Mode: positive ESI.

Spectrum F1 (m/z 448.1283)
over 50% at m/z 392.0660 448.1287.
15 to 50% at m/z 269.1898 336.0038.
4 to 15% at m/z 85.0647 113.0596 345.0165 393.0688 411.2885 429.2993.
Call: Reads as metal adduct ion. Estimated probability 0.50. Retention 6.1 min.

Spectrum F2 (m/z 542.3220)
over 50% at m/z 146.9816 [C2H5NaO4P+].
15 to 50% at m/z 86.0964 [C5H12N+] 264.1593 [C15H22NO3+] 337.2733 [C21H37O3+] 483.2477 [C23H41NaO7P+] 542.3184 [C26H50NNaO7P+ precursor].
4 to 15% at m/z 81.0698 [C6H9+] 95.0855 [C7H11+] 492.2378 510.2478.
Call: Probably LPC 18:2, C26H50NO7P, as [M+Na]+. Estimated probability 0.81. Retention 6.1 min.

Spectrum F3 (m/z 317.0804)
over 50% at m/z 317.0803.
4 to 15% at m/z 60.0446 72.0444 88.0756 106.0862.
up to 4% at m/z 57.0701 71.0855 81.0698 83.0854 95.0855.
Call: Candidate ion formulas, none certain: C12H17N2O6S+, score 0.77. Top candidate: [M+H]+ of C12H16N2O6S. If C12H17N2O6S+: assigned ions: 106.0862 C4H12NO2+, 95.0855 C7H11+, 88.0756 C4H10NO+, 83.0854 C6H11+, 81.0698 C6H9+, 72.0444 C3H6NO+, 71.0855 C5H11+, 60.0446 C2H6NO+, 57.0701 C4H9+. Retention 6.1 min.

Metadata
Organism or sample type: Alternaria
Instrument: Q Exactive
Run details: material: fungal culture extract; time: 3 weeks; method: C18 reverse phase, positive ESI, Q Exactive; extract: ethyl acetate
Study: Chemical and Genetic Fungal Diversity
Repository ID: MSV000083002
